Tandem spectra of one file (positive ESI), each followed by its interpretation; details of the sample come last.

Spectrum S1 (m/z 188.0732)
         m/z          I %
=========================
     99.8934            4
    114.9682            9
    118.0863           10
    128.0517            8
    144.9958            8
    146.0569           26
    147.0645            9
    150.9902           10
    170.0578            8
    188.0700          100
Mass differences fit C2H4O2 to 128.0517. Formula: undetermined. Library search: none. Eluted at 1.7 min.

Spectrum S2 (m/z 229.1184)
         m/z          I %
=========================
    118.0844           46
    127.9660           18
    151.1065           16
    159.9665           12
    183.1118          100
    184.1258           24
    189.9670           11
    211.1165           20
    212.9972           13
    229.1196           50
Tentatively Pyroglutamylvaline, CC(C)C(NC(=O)C1CCC(=O)N1)C(=O)O or a related isomer (C10H16N2O4, [M+H]+). Eluted at 1.8 min.

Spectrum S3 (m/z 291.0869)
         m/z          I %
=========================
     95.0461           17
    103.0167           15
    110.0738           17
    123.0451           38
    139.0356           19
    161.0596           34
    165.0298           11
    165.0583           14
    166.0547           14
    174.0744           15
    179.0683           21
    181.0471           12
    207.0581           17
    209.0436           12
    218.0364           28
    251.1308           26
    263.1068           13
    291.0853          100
Ion C15H15O6+, likely [M+H]+ of C15H14O6; structure open. Eluted at 2.3 min.

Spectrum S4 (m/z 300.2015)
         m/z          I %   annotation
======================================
     89.0566           11
    177.1138           11
    196.0426            6
    221.0841            8
    230.0344            6
    271.0340            8
    283.1740          100  C12H27O7+
    284.1735            8
Best ion formula, uncertain: C12H30NO7+. This ion alone may not settle the call. (p = 0.88). Eluted at 2.3 min.

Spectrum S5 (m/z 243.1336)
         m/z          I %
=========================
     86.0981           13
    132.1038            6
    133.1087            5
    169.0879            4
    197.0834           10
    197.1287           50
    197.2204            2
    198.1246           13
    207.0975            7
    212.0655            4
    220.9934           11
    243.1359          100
Mass differences fit CH2O2 to 197.1287. Tentative formulas, best first: C11H19N2O4+ 0.33. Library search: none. Eluted at 2.4 min.

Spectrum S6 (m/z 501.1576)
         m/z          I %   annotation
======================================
    170.9916            7
    199.0821            6   C6H15O7+
    257.0788            3
    267.1155            4
    275.0687            5
    281.1375            6
    317.0739            1
    360.1086            2
    416.9968            4
    456.1265            3 C18H25NaO12+•
    486.1307            4 C19H27NaO13+•
    501.1552          100  precursor
Likely Kelampayoside A, COc1cc(OC2OC(COC3OCC(O)(CO)C3O)C(O)C(O)C2O)cc(OC)c1OC or a close isomer (C20H30O13, [M+Na]+). This ion alone may not settle the call. (p = 0.83). Eluted at 2.5 min.

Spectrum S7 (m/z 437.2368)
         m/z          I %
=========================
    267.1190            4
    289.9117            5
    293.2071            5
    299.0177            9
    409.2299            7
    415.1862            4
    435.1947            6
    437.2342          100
Best ion formula, uncertain: C18H38NaO10+. This ion alone may not settle the call. Eluted at 2.6 min.

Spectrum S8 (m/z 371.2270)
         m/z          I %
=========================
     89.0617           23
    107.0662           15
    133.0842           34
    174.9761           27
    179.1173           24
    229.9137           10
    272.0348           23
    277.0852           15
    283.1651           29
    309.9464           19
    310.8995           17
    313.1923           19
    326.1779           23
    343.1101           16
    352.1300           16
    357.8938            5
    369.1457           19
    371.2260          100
Composition C16H35O9+; not identified further. A better scan would help confirm this. Much of the strong signal is not assigned to this ion. Eluted at 2.6 min.

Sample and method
Organism or sample type: Homo sapiens
Instrument: maXis
Preparation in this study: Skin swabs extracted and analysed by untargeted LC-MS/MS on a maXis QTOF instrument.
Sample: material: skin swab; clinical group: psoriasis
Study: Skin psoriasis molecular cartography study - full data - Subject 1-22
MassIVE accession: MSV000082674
